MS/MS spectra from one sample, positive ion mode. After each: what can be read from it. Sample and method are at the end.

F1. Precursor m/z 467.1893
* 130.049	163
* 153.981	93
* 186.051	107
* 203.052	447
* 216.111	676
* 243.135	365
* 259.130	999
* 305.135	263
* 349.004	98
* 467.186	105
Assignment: Ion formula probably C21H32NaO10+. tR 0.7 min.
Peak assignments: 186.051 C8H10O5+• | 203.052 C6H12NaO6+ | 216.111 C12H17NaO2+• | 243.135 C14H20NaO2+ | 259.130 C14H20NaO3+ | 305.135 C15H22NaO5+ | 467.186 precursor

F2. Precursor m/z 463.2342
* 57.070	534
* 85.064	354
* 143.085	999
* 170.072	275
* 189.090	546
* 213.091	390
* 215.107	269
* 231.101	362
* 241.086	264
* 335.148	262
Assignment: Tentative formulas, best first: C26H31N4O4+, score 0.32; C25H35O8+, score 0.26. Fragments with one fitting formula: 143.085 C11H11+, 57.070 C4H9+. tR 2.1 min.

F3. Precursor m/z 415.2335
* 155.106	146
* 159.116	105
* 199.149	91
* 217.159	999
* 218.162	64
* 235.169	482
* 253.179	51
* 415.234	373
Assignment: Ion formula probably C21H35O8+. Likely class: Prenol lipids. tR 1.3 min.
Structure candidates for C21H34O8 [M+H]+, most likely first: Dendromoniliside a, CC(C)(O)C1CC(OC2OC(CO)C(O)C(O)C2O)C2(C)C3CCC2(C)C(=O)C13 (7%) | 11,12-Dihydroxy-1(10)-spirovetiven-2-one 12-glucoside, CC1=CC(=O)CC(C)C12CCC(C(C)(O)COC1OC(CO)C(O)C(O)C1O)C2 (3%) | CC(=O)C(C)=C1CCC(C(C)=O)C(OC2OC(CO)C(O)C(O)C2O)CCC1C (3%) | none of these (87%)
Peak assignments: 155.106 C9H15O2+ | 159.116 C12H15+ | 217.159 C15H21O+ | 235.169 C15H23O2+ | 253.179 C15H25O3+ | 415.234 precursor

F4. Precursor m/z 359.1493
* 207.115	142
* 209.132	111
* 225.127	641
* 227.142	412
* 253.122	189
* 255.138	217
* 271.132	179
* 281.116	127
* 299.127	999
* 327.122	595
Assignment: C20H23O6+; most likely C20H22O6 as [M+H]+. No structure assigned. tR 1.8 min.
Peak assignments: 207.115 C16H15+ | 209.132 C16H17+ | 225.127 C16H17O+ | 227.142 C16H19O+ | 253.122 C17H17O2+ | 255.138 C17H19O2+ | 271.132 C17H19O3+ (loss of C3H4O3) | 281.116 C18H17O3+ (loss of C2H6O3) | 299.127 C18H19O4+ (loss of C2H4O2) | 327.122 C19H19O5+ (loss of CH4O)

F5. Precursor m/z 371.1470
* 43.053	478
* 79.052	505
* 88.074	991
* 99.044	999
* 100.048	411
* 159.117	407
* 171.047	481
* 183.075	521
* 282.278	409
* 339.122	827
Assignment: Fragments with one fitting formula: 159.117 C12H15+, 99.044 C5H7O2+. tR 1.9 min.

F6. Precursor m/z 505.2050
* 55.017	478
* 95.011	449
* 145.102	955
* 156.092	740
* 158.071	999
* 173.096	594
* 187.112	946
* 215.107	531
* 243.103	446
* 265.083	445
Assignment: Fragments with one fitting formula: 55.017 C3H3O+. tR 2.1 min.

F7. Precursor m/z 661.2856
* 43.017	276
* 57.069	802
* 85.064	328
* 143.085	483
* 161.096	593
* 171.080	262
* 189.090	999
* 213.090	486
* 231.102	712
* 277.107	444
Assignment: Fragments with one fitting formula: 143.085 C11H11+, 57.069 C4H9+, 43.017 C2H3O+. tR 2.3 min.

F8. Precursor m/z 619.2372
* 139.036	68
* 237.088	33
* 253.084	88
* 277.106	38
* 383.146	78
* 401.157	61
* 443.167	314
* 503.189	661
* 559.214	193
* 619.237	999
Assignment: Ion formula probably C29H40NaO13+. tR 1.9 min.
Peak assignments: 139.036 C5H8NaO3+ | 237.088 C14H14NaO2+ | 253.084 C14H14NaO3+ | 277.106 C15H17O5+ | 559.214 C27H36NaO11+ (loss of C2H4O2) | 619.237 precursor

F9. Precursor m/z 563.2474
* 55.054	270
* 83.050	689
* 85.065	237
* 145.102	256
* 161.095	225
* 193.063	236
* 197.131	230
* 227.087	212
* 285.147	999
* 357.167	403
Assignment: Fragments with one fitting formula: 85.065 C5H9O+, 83.050 C5H7O+, 55.054 C4H7+. tR 2.0 min.

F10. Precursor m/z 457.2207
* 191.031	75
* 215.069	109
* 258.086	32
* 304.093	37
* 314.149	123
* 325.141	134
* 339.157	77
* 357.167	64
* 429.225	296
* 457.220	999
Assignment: Tentative formulas, best first: C19H38O10P+, score 0.31. Precursor loses CO to 429.225. tR 2.3 min.

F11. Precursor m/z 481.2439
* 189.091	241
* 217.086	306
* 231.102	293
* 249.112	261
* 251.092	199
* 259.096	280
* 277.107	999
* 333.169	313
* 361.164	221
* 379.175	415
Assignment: C25H37O9+; most likely C25H36O9 as [M+H]+. No structure assigned. A better scan would help confirm this. tR 2.0 min.
Peak assignments: 189.091 C12H13O2+ | 217.086 C13H13O3+ | 231.102 C14H15O3+ | 249.112 C14H17O4+ | 251.092 C13H15O5+ | 259.096 C15H15O4+ | 277.107 C15H17O5+ | 333.169 C19H25O5+ | 361.164 C20H25O6+ | 379.175 C20H27O7+

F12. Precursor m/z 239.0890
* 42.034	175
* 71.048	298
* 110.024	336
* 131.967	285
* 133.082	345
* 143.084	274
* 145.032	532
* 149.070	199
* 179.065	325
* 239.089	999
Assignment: Fragments with one fitting formula: 42.034 C2H4N+. tR 0.7 min.

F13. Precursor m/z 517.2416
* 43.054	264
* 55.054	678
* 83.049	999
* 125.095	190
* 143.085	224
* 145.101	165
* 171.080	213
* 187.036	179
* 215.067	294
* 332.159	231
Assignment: Fragments with one fitting formula: 145.101 C11H13+, 143.085 C11H11+, 55.054 C4H7+, 43.054 C3H7+. tR 2.2 min.

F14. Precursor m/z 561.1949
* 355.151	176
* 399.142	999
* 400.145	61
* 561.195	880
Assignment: Ion formula probably C26H34NaO12+. tR 1.6 min.
Peak assignments: 355.151 C19H24NaO5+ | 561.195 precursor

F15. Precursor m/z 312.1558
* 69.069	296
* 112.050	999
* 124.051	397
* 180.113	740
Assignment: C14H22N3O5+; most likely C14H21N3O5 as [M+H]+. No structure assigned. A better scan would help confirm this. tR 0.7 min.
Structure candidates for C14H21N3O5 [M+H]+, most likely first: CC(C)=CCNc1ccn(C2OC(CO)C(O)C2O)c(=O)n1 (in silico) (11%) | none of these (89%)
Peak assignments: 69.069 C5H9+ | 112.050 C4H6N3O+ | 124.051 C5H6N3O+ | 180.113 C9H14N3O+

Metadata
Organism: Thapsia garganica
Preparation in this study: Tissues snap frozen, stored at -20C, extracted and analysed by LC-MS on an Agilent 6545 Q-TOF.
Dataset: Thapsia Chemical Defense
Keywords: Thapsia, Chemical defense, Thapsigargin, Nortrilobolide
Accession: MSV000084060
